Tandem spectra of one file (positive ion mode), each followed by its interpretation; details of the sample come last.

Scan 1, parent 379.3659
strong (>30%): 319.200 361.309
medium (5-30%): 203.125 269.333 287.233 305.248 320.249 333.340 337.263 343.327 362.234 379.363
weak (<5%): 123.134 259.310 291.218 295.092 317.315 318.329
Tentative composition C24H47N2O+. A better scan would help confirm this. Much of the strong signal is not assigned to this ion. It comes off at 21.7 min.

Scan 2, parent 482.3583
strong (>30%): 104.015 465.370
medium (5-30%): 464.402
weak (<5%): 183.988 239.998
Composition C24H53NO6P+; not identified further. A better scan would help confirm this. Much of the strong signal is not assigned to this ion. It comes off at 21.1 min.

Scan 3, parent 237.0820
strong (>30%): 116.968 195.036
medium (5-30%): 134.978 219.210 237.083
Likely calcium adduct ion: CaC8H21O3S+. It comes off at 21.1 min.

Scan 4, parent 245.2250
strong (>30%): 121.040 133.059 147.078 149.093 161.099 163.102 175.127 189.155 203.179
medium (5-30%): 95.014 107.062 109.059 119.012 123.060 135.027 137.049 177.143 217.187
Composition C18H29+; not identified further. May be an in-source fragment. Much of the strong signal is not assigned to this ion. It comes off at 21.6 min.

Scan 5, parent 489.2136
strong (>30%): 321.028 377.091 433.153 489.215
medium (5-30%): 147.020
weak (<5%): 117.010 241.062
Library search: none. Formula candidates: C23H39O7P2+ 0.37; C28H35NaO4P+ 0.10. Mass differences fit C4H8 to 433.153. It comes off at 20.8 min.

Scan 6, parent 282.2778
strong (>30%): 282.279 [C18H36NO+ precursor]
medium (5-30%): 97.101 [C7H13+] 247.242 [C18H31+ (loss of H2O + NH3)] 265.253 [C18H33O+ (loss of NH3)]
weak (<5%): 95.085 [C7H11+] 109.101 [C8H13+] 111.117 [C8H15+] 114.091 [C6H12NO+] 121.101 [C9H13+] 125.096 [C8H13O+] 128.107 [C7H14NO+] 135.117 [C10H15+] 142.123 [C8H16NO+] 149.132 [C11H17+] 156.138 [C9H18NO+] 163.148 170.154 [C10H20NO+] 177.164
Tentatively the lipid FA 18:1 amide (C18H35NO, [M+H]+). It comes off at 21.2 min.

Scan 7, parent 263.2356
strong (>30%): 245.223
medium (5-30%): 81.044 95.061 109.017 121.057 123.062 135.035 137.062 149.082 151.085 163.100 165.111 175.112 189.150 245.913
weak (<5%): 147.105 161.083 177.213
Composition C18H31O+; not identified further. A better scan would help confirm this. It comes off at 21.2 min.

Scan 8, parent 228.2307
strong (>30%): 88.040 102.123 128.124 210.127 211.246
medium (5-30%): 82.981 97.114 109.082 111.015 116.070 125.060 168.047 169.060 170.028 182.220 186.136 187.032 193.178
Tentative composition C14H30NO+. A better scan would help confirm this. Much of the strong signal is not assigned to this ion. It comes off at 21.6 min.

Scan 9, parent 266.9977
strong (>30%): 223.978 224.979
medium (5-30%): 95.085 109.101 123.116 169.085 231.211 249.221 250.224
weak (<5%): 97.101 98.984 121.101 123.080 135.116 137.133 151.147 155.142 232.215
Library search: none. No confident formula. It comes off at 21.2 min.

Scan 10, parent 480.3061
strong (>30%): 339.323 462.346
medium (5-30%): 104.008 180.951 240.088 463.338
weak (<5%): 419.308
Composition C23H47NO7P+; not identified further. A better scan would help confirm this. Much of the strong signal is not assigned to this ion. It comes off at 20.8 min.

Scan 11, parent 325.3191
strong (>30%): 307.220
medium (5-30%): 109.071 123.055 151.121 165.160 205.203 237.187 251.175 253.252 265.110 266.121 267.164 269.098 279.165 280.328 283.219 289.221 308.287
Tentative composition C20H41N2O+. A better scan would help confirm this. Much of the strong signal is not assigned to this ion. It comes off at 21.5 min.

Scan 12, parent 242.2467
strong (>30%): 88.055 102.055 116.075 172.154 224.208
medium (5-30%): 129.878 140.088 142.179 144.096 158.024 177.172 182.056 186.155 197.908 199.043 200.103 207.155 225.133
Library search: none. No confident formula. It comes off at 21.0 min.

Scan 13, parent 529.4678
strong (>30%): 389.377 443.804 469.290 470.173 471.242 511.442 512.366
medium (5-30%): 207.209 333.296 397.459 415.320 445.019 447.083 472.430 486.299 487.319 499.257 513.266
Tentative composition C32H62N2NaO2+. This ion alone may not settle the call. Much of the strong signal is not assigned to this ion. It comes off at 21.1 min.

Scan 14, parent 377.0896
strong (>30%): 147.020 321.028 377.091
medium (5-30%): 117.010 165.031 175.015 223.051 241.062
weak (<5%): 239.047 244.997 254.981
Reads as metal adduct ion. It comes off at 20.8 min.

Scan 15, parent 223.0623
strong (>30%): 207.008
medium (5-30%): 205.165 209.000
Reads as siloxane background ion. A better scan would help confirm this. It comes off at 21.3 min.

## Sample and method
Source: Homo sapiens
Mass spectrometer: LTQ Orbitrap Velos
Time: 3 hours
Method: lipidomics, positive mode
Treatment: MERS-CoV delta16 mutant infection
Material: Calu-3 2B4 cells
Data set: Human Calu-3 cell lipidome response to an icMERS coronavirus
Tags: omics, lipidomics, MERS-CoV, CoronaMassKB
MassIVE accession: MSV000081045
